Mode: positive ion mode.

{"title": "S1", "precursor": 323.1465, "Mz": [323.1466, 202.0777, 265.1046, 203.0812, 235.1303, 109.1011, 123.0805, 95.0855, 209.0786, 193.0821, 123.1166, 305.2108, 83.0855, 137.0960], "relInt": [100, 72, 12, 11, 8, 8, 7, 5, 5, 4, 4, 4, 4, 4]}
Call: Best ion formula, uncertain: C15H24NaO6+. Retention time: 11.2 min.

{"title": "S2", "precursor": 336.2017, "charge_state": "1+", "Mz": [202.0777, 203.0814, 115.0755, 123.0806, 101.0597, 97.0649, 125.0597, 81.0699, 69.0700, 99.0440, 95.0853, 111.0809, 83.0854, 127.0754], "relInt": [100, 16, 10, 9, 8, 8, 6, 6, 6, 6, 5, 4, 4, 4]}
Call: Best ion formula, uncertain: C15H30NO7+. The call may need more than this one scan. Some main peaks are unassigned, so the spectrum may be mixed. Retention time: 11.2 min.

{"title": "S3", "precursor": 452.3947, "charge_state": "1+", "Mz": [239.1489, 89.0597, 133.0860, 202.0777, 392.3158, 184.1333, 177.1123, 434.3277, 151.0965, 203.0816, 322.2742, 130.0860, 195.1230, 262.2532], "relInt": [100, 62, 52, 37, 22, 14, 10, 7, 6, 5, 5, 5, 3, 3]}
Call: Likely CCCCCCCCCCCCCCOCCOCCOCCOCCOCCO or a close isomer (C24H50O6, [M+NH4]+). Class: Organooxygen compounds. (p = 0.72). Retention time: 11.2 min.
Assigned peaks: 239.1489 C10H23O6+; 184.1333 C10H18NO2+; 151.0965 C6H15O4+
Ranked candidates for C24H50O6 [M+NH4]+: CCCCCCCCCCCCCCOCCOCCOCCOCCOCCO 72%; none of these 28%

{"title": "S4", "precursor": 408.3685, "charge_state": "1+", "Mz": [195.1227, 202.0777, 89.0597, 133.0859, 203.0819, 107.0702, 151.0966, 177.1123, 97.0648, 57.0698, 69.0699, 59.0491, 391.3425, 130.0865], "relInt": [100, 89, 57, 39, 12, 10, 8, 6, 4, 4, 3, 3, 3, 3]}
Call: Ion C22H50NO5+, likely [M+NH4]+ of C22H46O5; structure open. (p = 0.84). Retention time: 11.2 min.
Assigned peaks: 195.1227 C8H19O5+; 151.0966 C6H15O4+; 107.0702 C4H11O3+; 97.0648 C6H9O+
Ranked candidates for C22H46O5 [M+NH4]+: 2-[2-[2-(2-tetradecoxyethoxy)ethoxy]ethoxy]ethanol, CCCCCCCCCCCCCCOCCOCCOCCOCCO 23%; CCCCCCCCCCCCC(C)OCCOCCOCCOCCO (in silico) 3%; none of these 74%

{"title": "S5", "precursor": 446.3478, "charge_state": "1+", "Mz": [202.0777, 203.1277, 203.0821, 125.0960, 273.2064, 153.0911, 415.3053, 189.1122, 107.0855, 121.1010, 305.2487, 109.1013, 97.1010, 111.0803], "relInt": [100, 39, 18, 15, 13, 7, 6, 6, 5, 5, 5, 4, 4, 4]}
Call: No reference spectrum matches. Formula: undetermined. Low-mass fragments fit 153.0911 C9H13O2+, 125.0960 C8H13O+, 121.1010 C9H13+, 107.0855 C8H11+. Retention time: 11.2 min.

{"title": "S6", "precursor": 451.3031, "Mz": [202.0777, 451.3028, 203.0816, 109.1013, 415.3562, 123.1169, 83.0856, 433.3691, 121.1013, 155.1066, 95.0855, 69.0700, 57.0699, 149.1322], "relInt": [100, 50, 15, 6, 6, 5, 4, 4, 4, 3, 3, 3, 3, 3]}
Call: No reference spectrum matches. Formula: undetermined. Low-mass fragments fit 123.1169 C9H15+, 109.1013 C8H13+. Retention time: 11.3 min.

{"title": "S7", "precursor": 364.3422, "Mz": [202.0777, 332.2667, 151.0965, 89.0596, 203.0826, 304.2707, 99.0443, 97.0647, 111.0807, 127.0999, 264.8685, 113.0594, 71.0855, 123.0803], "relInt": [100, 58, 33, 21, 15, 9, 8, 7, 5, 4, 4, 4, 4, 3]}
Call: Best ion formula, uncertain: C20H46NO4+. Some main peaks are unassigned, so the spectrum may be mixed. Retention time: 11.3 min.

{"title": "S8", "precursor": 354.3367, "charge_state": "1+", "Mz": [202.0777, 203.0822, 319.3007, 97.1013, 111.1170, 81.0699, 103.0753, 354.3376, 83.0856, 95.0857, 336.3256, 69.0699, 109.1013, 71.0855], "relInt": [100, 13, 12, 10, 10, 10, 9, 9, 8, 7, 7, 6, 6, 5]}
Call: Best ion formula, uncertain: C22H44NO2+. Some main peaks are unassigned, so the spectrum may be mixed. Retention time: 11.3 min.

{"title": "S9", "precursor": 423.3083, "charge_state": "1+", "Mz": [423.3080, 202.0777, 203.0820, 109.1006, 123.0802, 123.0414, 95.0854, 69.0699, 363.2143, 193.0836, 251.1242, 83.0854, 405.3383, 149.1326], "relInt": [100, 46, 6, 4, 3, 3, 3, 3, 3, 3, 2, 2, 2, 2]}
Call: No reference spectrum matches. Formula: undetermined. Low-mass fragments fit 123.0802 C8H11O+, 95.0854 C7H11+, 69.0699 C5H9+. Retention time: 11.3 min.

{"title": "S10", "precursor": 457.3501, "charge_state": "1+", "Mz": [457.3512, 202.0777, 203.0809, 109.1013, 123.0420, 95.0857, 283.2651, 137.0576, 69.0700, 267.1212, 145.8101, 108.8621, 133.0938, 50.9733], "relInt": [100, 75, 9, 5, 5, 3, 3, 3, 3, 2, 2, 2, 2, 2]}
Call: Best ion formula, uncertain: C24H50NaO6+. Another ion of the same compound would help confirm this. Retention time: 11.3 min.

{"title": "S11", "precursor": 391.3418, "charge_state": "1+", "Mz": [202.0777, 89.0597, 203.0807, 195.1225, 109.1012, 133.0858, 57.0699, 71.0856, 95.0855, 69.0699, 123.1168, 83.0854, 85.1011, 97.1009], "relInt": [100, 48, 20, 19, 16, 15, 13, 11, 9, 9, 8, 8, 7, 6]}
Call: Ion C22H47O5+, likely [M+H]+ of C22H46O5; structure open. (p = 0.81). Retention time: 11.3 min.
Assigned peaks: 195.1225 C8H19O5+; 123.1168 C9H15+; 109.1012 C8H13+; 97.1009 C7H13+; 95.0855 C7H11+; 85.1011 C6H13+; 83.0854 C6H11+; 71.0856 C5H11+; 69.0699 C5H9+; 57.0699 C4H9+
Ranked candidates for C22H46O5 [M+H]+: 2-[2-[2-(2-tetradecoxyethoxy)ethoxy]ethoxy]ethanol, CCCCCCCCCCCCCCOCCOCCOCCOCCO 16%; none of these 84%

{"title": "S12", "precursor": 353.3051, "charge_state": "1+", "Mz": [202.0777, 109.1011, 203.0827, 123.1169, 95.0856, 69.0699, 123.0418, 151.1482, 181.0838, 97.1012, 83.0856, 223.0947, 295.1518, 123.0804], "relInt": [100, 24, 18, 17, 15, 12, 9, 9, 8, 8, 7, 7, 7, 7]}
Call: Best ion formula, uncertain: C22H41O3+. Retention time: 11.4 min.

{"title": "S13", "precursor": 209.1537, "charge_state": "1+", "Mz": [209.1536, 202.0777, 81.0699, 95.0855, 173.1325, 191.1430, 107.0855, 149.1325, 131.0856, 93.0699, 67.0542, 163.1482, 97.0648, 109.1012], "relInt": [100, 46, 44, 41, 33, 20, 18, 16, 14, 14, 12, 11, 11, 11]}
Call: The ion is C13H21O2+. (p = 1.00). Retention time: 11.4 min.
Assigned peaks: 209.1536 C13H21O2+ precursor; 191.1430 C13H19O+ (H2O lost); 173.1325 C13H17+ (2 H2O lost); 163.1482 C12H19+ (CH2O2 lost); 149.1325 C11H17+ (C2H4O2 lost); 131.0856 C10H11+ (C3H10O2 lost); 109.1012 C8H13+; 107.0855 C8H11+; 97.0648 C6H9O+; 95.0855 C7H11+; 93.0699 C7H9+; 81.0699 C6H9+; 67.0542 C5H7+

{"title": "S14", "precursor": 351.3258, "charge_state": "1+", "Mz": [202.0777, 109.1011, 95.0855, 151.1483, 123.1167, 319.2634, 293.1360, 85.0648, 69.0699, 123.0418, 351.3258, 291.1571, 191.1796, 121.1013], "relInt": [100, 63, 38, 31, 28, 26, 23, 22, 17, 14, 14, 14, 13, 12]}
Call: Best ion formula, uncertain: C23H43O2+. (p = 0.67). Retention time: 11.4 min.
Assigned peaks: 351.3258 C23H43O2+ precursor; 191.1796 C14H23+; 151.1483 C11H19+; 123.1167 C9H15+; 121.1013 C9H13+; 109.1011 C8H13+; 95.0855 C7H11+; 85.0648 C5H9O+; 69.0699 C5H9+

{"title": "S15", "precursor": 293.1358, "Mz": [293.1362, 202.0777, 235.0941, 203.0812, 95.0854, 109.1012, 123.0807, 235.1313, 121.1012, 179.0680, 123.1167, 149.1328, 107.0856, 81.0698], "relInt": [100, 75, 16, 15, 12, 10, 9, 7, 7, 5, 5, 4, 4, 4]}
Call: Best ion formula, uncertain: C14H22NaO5+. The call may need more than this one scan. Retention time: 11.4 min.

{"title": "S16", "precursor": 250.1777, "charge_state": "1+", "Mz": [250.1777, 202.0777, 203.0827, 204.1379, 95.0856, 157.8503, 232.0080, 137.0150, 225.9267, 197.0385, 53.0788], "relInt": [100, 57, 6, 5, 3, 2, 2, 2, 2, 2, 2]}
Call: The ion is C13H25NNaO2+. Another ion of the same compound would help confirm this. Retention time: 11.4 min.

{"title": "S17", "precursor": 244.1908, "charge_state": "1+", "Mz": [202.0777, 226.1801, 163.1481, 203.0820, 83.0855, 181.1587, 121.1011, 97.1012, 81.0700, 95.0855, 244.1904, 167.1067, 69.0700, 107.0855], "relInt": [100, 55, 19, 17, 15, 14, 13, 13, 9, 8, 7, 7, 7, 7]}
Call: The ion is C13H26NO3+. (p = 1.00). Retention time: 11.4 min.
Assigned peaks: 244.1904 C13H26NO3+ precursor; 226.1801 C13H24NO2+ (H2O lost); 181.1587 C12H21O+ (CH5NO2 lost); 167.1067 C10H15O2+ (C3H11NO lost); 163.1481 C12H19+ (CH7NO3 lost); 121.1011 C9H13+; 107.0855 C8H11+; 97.1012 C7H13+; 95.0855 C7H11+; 83.0855 C6H11+; 81.0700 C6H9+; 69.0700 C5H9+

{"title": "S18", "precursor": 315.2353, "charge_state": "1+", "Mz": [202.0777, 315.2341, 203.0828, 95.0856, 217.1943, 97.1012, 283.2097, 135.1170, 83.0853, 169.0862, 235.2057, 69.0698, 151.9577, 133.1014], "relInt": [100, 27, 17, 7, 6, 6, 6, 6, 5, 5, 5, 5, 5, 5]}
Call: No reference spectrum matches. Formula: undetermined. Low-mass fragments fit 97.1012 C7H13+, 95.0856 C7H11+, 83.0853 C6H11+, 69.0698 C5H9+. Retention time: 11.4 min.

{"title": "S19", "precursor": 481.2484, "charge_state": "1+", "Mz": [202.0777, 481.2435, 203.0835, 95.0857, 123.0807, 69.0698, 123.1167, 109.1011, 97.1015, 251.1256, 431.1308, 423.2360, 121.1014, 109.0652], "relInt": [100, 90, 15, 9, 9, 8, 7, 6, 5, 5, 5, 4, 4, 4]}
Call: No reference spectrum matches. Formula: undetermined. Low-mass fragments fit 123.1167 C9H15+, 123.0807 C8H11O+, 109.1011 C8H13+, 97.1015 C7H13+, 95.0857 C7H11+, 69.0698 C5H9+. Retention time: 11.4 min.

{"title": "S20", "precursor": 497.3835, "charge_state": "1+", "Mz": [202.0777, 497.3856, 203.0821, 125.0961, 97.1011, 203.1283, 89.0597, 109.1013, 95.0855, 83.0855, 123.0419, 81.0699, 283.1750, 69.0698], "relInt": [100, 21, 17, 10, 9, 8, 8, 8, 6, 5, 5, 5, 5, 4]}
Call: Best ion formula, uncertain: C29H53O6+. A better scan would help confirm this. Retention time: 11.4 min.

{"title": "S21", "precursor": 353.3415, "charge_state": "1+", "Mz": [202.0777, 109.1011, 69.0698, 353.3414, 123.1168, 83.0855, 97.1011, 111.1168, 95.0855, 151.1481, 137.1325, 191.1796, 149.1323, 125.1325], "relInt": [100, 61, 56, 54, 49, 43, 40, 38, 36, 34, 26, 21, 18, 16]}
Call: Ion C23H45O2+, likely [M+H]+ of C23H44O2; structure open. (p = 0.92). Retention time: 11.4 min.
Assigned peaks: 353.3414 C23H45O2+ precursor; 191.1796 C14H23+; 151.1481 C11H19+; 149.1323 C11H17+; 137.1325 C10H17+; 125.1325 C9H17+; 123.1168 C9H15+; 111.1168 C8H15+; 109.1011 C8H13+; 97.1011 C7H13+; 95.0855 C7H11+; 83.0855 C6H11+; 69.0698 C5H9+

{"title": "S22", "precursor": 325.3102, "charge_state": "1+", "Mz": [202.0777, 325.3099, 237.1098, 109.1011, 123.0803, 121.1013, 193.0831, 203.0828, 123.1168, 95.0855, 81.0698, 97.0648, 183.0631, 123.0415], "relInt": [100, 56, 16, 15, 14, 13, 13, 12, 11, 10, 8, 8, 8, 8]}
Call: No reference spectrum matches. Formula: undetermined. Low-mass fragments fit 123.1168 C9H15+, 123.0803 C8H11O+, 121.1013 C9H13+, 109.1011 C8H13+, 97.0648 C6H9O+, 95.0855 C7H11+, 81.0698 C6H9+. Retention time: 11.4 min.

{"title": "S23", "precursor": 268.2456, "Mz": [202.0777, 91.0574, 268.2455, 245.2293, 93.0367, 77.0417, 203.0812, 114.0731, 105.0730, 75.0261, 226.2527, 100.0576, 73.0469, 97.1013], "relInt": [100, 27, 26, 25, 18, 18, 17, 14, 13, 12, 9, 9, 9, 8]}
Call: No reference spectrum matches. Formula: undetermined. Retention time: 11.4 min.

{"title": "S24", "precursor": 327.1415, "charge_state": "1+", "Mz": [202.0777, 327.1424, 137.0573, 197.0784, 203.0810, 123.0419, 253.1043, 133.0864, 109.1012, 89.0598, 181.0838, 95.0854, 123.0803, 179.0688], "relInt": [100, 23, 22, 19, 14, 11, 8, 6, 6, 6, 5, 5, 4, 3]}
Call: Best ion formula, uncertain: C14H24NaO7+. Retention time: 11.4 min.

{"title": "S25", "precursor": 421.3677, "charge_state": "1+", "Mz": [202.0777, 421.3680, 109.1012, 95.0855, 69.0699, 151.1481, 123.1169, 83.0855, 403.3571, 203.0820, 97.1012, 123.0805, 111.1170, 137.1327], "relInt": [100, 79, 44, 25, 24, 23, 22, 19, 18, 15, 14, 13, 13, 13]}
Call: The ion is C27H49O3+. (p = 0.97). Retention time: 11.4 min.
Assigned peaks: 421.3680 C27H49O3+ precursor; 403.3571 C27H47O2+ (H2O lost); 151.1481 C11H19+; 137.1327 C10H17+; 123.1169 C9H15+; 123.0805 C8H11O+; 111.1170 C8H15+; 109.1012 C8H13+; 97.1012 C7H13+; 95.0855 C7H11+; 83.0855 C6H11+; 69.0699 C5H9+

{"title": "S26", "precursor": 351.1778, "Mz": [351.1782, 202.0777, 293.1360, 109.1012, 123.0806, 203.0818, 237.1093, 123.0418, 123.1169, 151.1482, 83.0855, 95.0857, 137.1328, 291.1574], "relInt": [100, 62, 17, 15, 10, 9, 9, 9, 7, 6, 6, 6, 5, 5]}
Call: Best ion formula, uncertain: C17H28NaO6+. (p = 0.51). Retention time: 11.4 min.
Assigned peaks: 351.1782 C17H28NaO6+ precursor; 293.1360 C14H22NaO5+ (C3H6O lost); 291.1574 C15H24NaO4+ (C2H4O2 lost); 237.1093 C11H18NaO4+; 151.1482 C11H19+; 137.1328 C10H17+; 123.1169 C9H15+; 123.0806 C8H11O+; 123.0418 C5H8NaO2+; 109.1012 C8H13+; 95.0857 C7H11+; 83.0855 C6H11+

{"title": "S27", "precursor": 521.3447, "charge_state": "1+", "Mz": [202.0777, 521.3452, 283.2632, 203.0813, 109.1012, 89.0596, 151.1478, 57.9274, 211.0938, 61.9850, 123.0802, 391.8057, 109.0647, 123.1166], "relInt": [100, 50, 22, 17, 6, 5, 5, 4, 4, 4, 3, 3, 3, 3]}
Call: The ion is C28H50NaO7+. Another ion of the same compound would help confirm this. Retention time: 11.5 min.

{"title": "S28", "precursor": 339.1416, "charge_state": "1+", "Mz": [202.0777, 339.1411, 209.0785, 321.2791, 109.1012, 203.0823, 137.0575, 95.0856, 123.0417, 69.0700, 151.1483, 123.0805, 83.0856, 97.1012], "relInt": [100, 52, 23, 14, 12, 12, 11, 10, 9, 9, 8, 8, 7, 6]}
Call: Ion C15H24NaO7+, likely [M+Na]+ of C15H24O7; structure open. Retention time: 11.5 min.

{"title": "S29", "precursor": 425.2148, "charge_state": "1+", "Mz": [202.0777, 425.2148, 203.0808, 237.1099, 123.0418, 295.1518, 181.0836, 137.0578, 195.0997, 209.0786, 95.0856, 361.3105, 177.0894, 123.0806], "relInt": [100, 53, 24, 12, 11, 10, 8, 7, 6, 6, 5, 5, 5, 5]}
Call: Best ion formula, uncertain: C20H34NaO8+. The call may need more than this one scan. (p = 0.65). Retention time: 11.5 min.
Assigned peaks: 425.2148 C20H34NaO8+ precursor; 295.1518 C14H24NaO5+; 237.1099 C11H18NaO4+; 209.0786 C9H14NaO4+; 195.0997 C9H16NaO3+; 181.0836 C8H14NaO3+; 177.0894 C9H14NaO2+; 137.0578 C6H10NaO2+; 123.0806 C8H11O+; 123.0418 C5H8NaO2+; 95.0856 C7H11+

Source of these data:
Listed for the study as a whole: Synechococcus, environmental samples
Mass spectrometer: Orbitrap Exploris 480
Study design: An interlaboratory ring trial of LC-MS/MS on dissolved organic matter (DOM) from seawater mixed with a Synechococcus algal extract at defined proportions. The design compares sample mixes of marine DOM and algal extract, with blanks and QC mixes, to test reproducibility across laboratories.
Material: DOM extract with medium algal extract (15 ug)
Method: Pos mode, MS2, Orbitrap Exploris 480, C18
Dataset: DOM Interlab Ring Trial LCMS - Lab 26
